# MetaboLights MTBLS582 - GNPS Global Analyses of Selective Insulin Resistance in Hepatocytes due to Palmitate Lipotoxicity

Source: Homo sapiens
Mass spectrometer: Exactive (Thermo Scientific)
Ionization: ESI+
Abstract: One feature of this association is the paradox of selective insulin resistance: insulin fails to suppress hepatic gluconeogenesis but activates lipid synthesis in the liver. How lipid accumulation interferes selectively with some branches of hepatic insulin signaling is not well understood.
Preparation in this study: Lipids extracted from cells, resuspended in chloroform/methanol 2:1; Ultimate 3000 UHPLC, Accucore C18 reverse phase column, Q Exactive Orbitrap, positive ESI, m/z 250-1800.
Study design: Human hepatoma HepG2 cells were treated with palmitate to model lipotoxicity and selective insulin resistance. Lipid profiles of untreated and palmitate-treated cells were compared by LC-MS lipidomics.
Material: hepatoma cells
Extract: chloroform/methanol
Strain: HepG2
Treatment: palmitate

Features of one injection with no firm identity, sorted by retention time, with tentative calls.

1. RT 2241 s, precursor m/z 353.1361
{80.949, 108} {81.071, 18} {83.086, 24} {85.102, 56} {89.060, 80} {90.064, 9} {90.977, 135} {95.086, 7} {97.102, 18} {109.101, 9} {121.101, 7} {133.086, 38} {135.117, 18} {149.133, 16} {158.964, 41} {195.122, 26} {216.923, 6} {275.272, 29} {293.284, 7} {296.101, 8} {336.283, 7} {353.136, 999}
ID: Tentative composition C19H22NaO5+. Another ion of the same compound would help confirm this.

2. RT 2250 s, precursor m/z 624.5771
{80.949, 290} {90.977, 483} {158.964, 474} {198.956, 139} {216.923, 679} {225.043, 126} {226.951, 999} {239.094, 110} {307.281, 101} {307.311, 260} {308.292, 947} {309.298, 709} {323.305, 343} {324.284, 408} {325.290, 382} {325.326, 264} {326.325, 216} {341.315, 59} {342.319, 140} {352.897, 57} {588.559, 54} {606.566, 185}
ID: Tentative composition C38H75N2O4+. What was isolated is the M+1 isotope of that ion.

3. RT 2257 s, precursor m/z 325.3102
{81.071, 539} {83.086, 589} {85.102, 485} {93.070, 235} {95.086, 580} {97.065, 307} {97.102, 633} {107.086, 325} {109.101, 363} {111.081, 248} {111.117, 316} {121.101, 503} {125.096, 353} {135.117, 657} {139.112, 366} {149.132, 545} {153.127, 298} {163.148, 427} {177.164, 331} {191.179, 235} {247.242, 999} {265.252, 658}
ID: Fragments with one fitting formula: 125.096 C8H13O+, 121.101 C9H13+, 111.117 C8H15+, 111.081 C7H11O+, 109.101 C8H13+, 107.086 C8H11+, 97.102 C7H13+, 97.065 C6H9O+, 95.086 C7H11+, 93.070 C7H9+, 85.102 C6H13+, 83.086 C6H11+, 81.071 C6H9+. No confident formula. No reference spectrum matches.

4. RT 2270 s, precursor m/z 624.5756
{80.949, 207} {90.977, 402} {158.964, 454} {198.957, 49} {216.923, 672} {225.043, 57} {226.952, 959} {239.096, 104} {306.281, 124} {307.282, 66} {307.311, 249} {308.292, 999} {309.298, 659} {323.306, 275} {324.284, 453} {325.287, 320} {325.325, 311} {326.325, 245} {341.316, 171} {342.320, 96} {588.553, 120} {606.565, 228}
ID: The ion is C38H75N2O4+. What was isolated is the M+1 isotope of that ion.

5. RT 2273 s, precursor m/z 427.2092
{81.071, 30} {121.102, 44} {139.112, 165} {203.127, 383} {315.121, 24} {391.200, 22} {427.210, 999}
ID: Fragments with one fitting formula: 139.112 C9H15O+, 121.102 C9H13+, 81.071 C6H9+. No confident formula. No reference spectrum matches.

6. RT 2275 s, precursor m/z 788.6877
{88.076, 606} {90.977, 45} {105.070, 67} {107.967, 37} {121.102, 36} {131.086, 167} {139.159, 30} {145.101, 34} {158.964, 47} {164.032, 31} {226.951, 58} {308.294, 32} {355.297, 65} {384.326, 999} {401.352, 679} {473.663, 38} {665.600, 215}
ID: Fragments with one fitting formula: 131.086 C10H11+, 105.070 C8H9+, 88.076 C4H10NO+. No confident formula. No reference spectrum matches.

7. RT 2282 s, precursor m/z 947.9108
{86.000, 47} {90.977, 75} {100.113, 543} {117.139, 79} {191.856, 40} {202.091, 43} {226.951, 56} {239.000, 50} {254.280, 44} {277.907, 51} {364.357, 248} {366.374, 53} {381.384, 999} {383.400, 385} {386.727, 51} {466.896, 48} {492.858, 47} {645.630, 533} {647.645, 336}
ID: Fragments with one fitting formula: 117.139 C6H17N2+, 100.113 C6H14N+. No confident formula. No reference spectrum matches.

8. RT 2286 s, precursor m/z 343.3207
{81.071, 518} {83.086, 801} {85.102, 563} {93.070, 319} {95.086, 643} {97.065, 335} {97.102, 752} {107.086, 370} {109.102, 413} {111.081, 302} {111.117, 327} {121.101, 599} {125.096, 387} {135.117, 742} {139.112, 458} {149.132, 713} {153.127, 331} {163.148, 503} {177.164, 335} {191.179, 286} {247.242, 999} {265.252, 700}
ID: Likely formula C21H42O3 ([M+H]+, ion C21H43O3+). Class: Fatty Acyls.
Peak formulas, by exact mass: 81.071 C6H9+; 83.086 C6H11+; 85.102 C6H13+; 93.070 C7H9+; 95.086 C7H11+; 97.065 C6H9O+; 97.102 C7H13+; 107.086 C8H11+; 109.102 C8H13+; 111.081 C7H11O+; 111.117 C8H15+; 121.101 C9H13+; 125.096 C8H13O+; 135.117 C10H15+; 139.112 C9H15O+; 149.132 C11H17+; 153.127 C10H17O+; 163.148 C12H19+; 177.164 C13H21+

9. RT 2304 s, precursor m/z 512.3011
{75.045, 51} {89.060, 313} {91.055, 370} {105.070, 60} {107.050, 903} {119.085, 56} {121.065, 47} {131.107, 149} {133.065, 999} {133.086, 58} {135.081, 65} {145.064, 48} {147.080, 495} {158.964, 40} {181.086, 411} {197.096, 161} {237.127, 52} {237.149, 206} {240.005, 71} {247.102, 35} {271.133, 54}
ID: Tentative composition C30H42NO6+.
Peak formulas, by exact mass: 75.045 C3H7O2+; 91.055 C7H7+; 105.070 C8H9+; 107.050 C7H7O+; 119.085 C9H11+; 121.065 C8H9O+; 131.107 C7H15O2+; 133.065 C9H9O+; 135.081 C9H11O+; 145.064 C10H9O+; 147.080 C10H11O+; 181.086 C10H13O3+; 237.149 C14H21O3+; 271.133 C17H19O3+

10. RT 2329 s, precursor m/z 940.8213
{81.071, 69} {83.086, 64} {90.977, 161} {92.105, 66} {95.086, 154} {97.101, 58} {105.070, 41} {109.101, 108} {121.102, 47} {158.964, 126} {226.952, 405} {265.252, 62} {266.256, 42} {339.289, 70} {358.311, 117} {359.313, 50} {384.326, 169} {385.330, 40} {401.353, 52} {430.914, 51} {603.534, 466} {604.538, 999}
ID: Fragments with one fitting formula: 109.101 C8H13+, 97.101 C7H13+, 95.086 C7H11+, 83.086 C6H11+, 81.071 C6H9+. No confident formula. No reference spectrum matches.

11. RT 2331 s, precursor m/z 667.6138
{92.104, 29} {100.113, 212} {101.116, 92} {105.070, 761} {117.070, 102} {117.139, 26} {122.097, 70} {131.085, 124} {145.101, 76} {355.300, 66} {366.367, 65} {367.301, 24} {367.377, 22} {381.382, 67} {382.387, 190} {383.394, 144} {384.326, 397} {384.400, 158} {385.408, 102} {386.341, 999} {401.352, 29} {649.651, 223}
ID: Fragments with one fitting formula: 145.101 C11H13+, 122.097 C8H12N+, 117.070 C9H9+, 105.070 C8H9+, 100.113 C6H14N+. No confident formula. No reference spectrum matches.

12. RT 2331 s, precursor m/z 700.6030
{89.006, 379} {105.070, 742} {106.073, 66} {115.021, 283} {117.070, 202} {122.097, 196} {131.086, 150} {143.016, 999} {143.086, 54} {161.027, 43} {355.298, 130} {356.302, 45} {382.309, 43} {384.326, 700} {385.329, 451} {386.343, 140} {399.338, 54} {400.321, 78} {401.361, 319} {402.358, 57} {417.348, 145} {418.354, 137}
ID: Fragments with one fitting formula: 143.086 C11H11+, 131.086 C10H11+, 122.097 C8H12N+, 117.070 C9H9+, 105.070 C8H9+. No confident formula. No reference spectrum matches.

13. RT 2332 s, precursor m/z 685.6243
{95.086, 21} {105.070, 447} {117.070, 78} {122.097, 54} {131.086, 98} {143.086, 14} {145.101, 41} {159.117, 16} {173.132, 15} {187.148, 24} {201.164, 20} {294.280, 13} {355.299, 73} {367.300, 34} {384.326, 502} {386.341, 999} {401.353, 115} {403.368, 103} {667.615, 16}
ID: Tentative composition C44H81N2O3+.

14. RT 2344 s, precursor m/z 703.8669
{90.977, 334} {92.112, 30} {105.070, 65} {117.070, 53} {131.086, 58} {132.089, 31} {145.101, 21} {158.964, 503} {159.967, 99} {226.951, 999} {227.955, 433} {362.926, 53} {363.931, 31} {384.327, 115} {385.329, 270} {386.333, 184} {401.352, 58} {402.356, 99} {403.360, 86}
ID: Fragments with one fitting formula: 131.086 C10H11+, 117.070 C9H9+, 105.070 C8H9+. No confident formula. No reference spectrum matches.

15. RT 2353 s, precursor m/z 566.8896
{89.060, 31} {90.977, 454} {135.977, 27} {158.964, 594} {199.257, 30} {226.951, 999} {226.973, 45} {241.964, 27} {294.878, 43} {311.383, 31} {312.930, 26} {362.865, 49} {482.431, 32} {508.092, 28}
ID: Likely inorganic or metal-containing ion.

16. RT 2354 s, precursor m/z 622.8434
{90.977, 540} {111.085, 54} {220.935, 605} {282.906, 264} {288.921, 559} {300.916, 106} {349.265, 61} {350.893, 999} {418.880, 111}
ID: Likely inorganic or metal-containing ion.

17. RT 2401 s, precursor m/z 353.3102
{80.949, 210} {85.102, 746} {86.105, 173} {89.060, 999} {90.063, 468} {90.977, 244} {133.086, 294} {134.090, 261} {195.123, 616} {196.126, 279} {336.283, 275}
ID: Tentative composition C18H42NO5+. What was isolated is the M+1 isotope of that ion.

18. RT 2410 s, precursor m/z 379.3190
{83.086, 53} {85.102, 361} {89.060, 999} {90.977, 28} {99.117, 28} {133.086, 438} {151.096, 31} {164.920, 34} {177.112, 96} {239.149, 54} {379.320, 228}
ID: Tentative composition C22H44NaO3+.
Peak formulas, by exact mass: 83.086 C6H11+; 85.102 C6H13+; 379.320 C22H44NaO3+ precursor

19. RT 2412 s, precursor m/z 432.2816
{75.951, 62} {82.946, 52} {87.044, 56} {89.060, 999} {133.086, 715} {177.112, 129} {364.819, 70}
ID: [M+NH4]+ of C18H38O10; best candidate, uncertain: Nonaethylene glycol, OCCOCCOCCOCCOCCOCCOCCOCCOCCO. Class: Organooxygen compounds.
Candidates for C18H38O10 [M+NH4]+, with the chance of each: Nonaethylene glycol, OCCOCCOCCOCCOCCOCCOCCOCCOCCO: 54%; not listed: 46%
Peak formulas, by exact mass: 87.044 C4H7O2+; 89.060 C4H9O2+; 133.086 C6H13O3+

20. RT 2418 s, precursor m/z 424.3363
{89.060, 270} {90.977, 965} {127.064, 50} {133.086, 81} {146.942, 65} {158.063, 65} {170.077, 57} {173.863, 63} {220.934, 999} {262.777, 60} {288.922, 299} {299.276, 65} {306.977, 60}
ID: Fragments with one fitting formula: 133.086 C6H13O3+, 89.060 C4H9O2+. No confident formula. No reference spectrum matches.

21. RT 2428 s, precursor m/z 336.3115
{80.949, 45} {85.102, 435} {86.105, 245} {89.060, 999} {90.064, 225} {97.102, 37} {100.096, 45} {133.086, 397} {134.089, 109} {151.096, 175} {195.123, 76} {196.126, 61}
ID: Likely Triethylene Glycol Monododecyl Ether, CCCCCCCCCCCCOCCOCCOCCO or a close isomer (C18H38O4, [M+NH4]+).
Candidates for C18H38O4 [M+NH4]+, with the chance of each: Triethylene Glycol Monododecyl Ether, CCCCCCCCCCCCOCCOCCOCCO: 31%; not listed: 69%
Peak formulas, by exact mass: 85.102 C6H13+; 151.096 C6H15O4+

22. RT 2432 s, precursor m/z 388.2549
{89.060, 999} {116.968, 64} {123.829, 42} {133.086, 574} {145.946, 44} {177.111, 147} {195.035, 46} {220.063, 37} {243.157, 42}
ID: [M+NH4]+ of C16H34O9, probably Octaethylene glycol, OCCOCCOCCOCCOCCOCCOCCOCCO. Class: Organooxygen compounds.
Candidates for C16H34O9 [M+NH4]+, with the chance of each: Octaethylene glycol, OCCOCCOCCOCCOCCOCCOCCOCCO: 90%; not listed: 10%
Peak formulas, by exact mass: 89.060 C4H9O2+ (*CCOCCO); 133.086 C6H13O3+ (*CCOCCOCCO)
